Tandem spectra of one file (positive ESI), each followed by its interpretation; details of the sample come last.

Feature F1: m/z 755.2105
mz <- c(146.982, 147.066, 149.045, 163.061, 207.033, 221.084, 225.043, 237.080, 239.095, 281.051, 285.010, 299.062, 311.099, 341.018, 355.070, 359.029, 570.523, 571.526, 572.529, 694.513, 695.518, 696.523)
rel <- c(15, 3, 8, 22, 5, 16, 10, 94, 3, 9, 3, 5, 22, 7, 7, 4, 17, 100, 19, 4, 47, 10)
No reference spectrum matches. Formula: undetermined. By mass alone: 163.061 C6H11O5+, 149.045 C5H9O5+. Often a marker: 163.061 (hexose oxonium); isomers are possible. It comes off at 1218 s.

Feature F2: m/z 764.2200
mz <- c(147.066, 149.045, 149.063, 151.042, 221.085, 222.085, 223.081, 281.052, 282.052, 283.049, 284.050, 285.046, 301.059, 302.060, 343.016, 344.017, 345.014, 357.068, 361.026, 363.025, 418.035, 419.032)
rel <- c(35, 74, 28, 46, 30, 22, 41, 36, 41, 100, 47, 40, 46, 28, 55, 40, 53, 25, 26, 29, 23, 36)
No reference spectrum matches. Formula: undetermined. By mass alone: 149.045 C5H9O5+, 147.066 C6H11O4+. It comes off at 1367 s.

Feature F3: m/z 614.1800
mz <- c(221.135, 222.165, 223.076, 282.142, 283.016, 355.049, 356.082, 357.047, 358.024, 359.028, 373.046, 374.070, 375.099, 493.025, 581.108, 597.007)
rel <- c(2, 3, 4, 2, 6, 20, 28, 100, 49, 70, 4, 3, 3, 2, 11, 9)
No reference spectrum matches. Candidate ion formulas, none certain: C29H32N3O10S+, score 0.17. It comes off at 1226 s.

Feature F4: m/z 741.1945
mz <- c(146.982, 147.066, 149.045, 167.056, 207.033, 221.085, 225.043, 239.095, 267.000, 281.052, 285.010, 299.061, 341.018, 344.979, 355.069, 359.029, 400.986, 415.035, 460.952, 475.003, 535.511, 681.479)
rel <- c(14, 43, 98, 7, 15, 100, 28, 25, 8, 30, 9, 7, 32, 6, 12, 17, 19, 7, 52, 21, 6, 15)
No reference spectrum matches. Formula: undetermined. By mass alone: 167.056 C6H7N4O2+, 149.045 C5H9O5+, 147.066 C6H11O4+. It comes off at 1174 s.

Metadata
Instrument: LTQ Velos ETD
Sample: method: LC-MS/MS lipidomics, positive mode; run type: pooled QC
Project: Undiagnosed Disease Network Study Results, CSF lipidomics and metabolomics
